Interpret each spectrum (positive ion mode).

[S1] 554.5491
strong (>30%): 88.0742 70.0636 57.0694 [C4H9+]
medium (5-30%): 102.0919 85.1013 [C6H13+] 73.0285 [C3H5O2+] 71.0850 [C5H11+] 67.0530 [C5H7+] 58.0642 55.0545 [C4H7+]
weak (<5%): 83.0811
Annotation: Ion formula probably C35H72NO3+. Estimated probability 0.88. RT 2.5 min.

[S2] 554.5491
strong (>30%): 88.0749 71.0841 [C5H11+] 70.0642 57.0690 [C4H9+]
medium (5-30%): 102.0897 95.0841 [C7H11+] 87.0400 85.0994 [C6H13+] 69.0684 [C5H9+] 67.0531 [C5H7+] 58.0710 55.0524 [C4H7+] 55.0377
weak (<5%): 107.0870 106.0880 89.0755 83.0846 [C6H11+]
Annotation: Ion formula probably C35H72NO3+. Estimated probability 0.88. RT 2.6 min.

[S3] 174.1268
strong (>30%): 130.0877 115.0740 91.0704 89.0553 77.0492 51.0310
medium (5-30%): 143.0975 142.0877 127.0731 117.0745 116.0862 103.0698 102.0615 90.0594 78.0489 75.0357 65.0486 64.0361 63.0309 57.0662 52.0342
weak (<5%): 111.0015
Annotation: Composition C12H16N+; not identified further. A better scan would help confirm this. Much of the strong signal is not assigned to this ion. RT 2.6 min.

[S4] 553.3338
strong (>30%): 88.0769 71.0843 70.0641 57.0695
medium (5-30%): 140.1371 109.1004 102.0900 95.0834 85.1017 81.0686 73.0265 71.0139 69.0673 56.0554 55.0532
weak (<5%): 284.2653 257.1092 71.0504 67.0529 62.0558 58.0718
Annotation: Low-mass fragments fit 88.0769 C4H10NO+, 85.1017 C6H13+, 71.0843 C5H11+, 71.0139 C3H3O2+, 70.0641 C4H8N+, 57.0695 C4H9+, 55.0532 C4H7+. Possible markers: 70.0641 (proline immonium). RT 2.6 min.

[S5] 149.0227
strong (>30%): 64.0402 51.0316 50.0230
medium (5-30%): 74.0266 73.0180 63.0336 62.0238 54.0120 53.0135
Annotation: Ion formula probably C8H5O3+. Much of the strong signal is not assigned to this ion. RT 2.6 min.

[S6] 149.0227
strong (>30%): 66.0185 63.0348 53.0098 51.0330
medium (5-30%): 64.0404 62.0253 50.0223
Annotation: Ion formula probably C8H5O3+. A better scan would help confirm this. Much of the strong signal is not assigned to this ion. RT 2.6 min.

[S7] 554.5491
strong (>30%): 70.0635 57.0694 [C4H9+]
medium (5-30%): 106.0841 102.0897 95.0838 [C7H11+] 88.0746 85.1001 [C6H13+] 71.0850 [C5H11+] 69.0697 [C5H9+] 58.0657 55.0532 [C4H7+]
weak (<5%): 109.1009 [C8H13+] 72.0863
Annotation: Ion formula probably C35H72NO3+. Estimated probability 0.88. RT 2.5 min.

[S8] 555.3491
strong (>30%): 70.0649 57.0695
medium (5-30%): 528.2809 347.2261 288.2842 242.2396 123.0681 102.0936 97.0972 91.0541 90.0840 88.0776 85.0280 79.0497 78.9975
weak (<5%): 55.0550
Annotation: Low-mass fragments fit 91.0541 C7H7+, 70.0649 C4H8N+, 57.0695 C4H9+. Possible markers: 91.0541 (benzyl or tropylium), 70.0649 (proline immonium). RT 2.6 min.

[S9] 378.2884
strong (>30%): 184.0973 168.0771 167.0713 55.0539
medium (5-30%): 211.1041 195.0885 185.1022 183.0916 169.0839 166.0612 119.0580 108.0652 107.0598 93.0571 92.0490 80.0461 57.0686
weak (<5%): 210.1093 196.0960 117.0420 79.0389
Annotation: Low-mass fragments fit 57.0686 C4H9+, 55.0539 C4H7+. RT 2.5 min.

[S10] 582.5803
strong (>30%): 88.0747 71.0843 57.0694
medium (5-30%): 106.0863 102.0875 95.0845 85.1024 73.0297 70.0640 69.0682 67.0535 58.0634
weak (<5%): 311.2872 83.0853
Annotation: Tentative formulas, best first: C37H76NO3+, score 0.77. If right, neutral C37H75NO3, [M+H]+. If C37H76NO3+: peaks explained: 106.0863 C4H12NO2+, 95.0845 C7H11+, 88.0747 C4H10NO+, 85.1024 C6H13+, 83.0853 C6H11+, 73.0297 C3H5O2+, 71.0843 C5H11+, 70.0640 C4H8N+, 69.0682 C5H9+, 67.0535 C5H7+, 58.0634 C3H8N+, 57.0694 C4H9+. RT 2.5 min.

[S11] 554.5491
strong (>30%): 88.0744 70.0643 57.0696 [C4H9+]
medium (5-30%): 102.0897 87.0414 81.0684 [C6H9+] 72.0874 71.0856 [C5H11+] 69.0694 [C5H9+] 68.0560 60.0432 55.0534 [C4H7+]
weak (<5%): 311.2995 109.0990 83.0845 [C6H11+] 71.0652
Annotation: Ion formula probably C35H72NO3+. Estimated probability 0.88. RT 2.5 min.

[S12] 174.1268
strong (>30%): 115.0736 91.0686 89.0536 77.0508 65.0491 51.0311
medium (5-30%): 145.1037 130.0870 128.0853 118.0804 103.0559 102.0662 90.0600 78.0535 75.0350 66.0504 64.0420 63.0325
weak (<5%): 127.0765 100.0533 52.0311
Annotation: Composition C12H16N+; not identified further. A better scan would help confirm this. Much of the strong signal is not assigned to this ion. RT 2.6 min.

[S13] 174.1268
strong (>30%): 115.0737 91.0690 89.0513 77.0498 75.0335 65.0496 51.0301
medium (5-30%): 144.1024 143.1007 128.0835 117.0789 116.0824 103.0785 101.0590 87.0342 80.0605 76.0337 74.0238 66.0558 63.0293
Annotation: Composition C12H16N+; not identified further. A better scan would help confirm this. Much of the strong signal is not assigned to this ion. RT 2.6 min.

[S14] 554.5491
strong (>30%): 88.0744 70.0640 57.0694 [C4H9+]
medium (5-30%): 270.2707 174.8613 106.0877 102.0910 95.0894 89.0740 87.0410 85.0990 71.0860 [C5H11+] 69.0682 [C5H9+] 67.0527 [C5H7+] 58.0720 55.0534 [C4H7+]
weak (<5%): 73.0269 [C3H5O2+] 72.0439
Annotation: Ion formula probably C35H72NO3+. Estimated probability 0.88. RT 2.5 min.

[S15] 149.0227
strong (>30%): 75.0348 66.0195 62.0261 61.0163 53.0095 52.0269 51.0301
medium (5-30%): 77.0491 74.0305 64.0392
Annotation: Ion formula probably C8H5O3+. A better scan would help confirm this. Much of the strong signal is not assigned to this ion. RT 2.6 min.

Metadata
Sample origin: Antarctic bacteria
Instrument: Agilent QTOF
Medium: ISP4
Treatment: lipopolysaccharide (LPS)
Study: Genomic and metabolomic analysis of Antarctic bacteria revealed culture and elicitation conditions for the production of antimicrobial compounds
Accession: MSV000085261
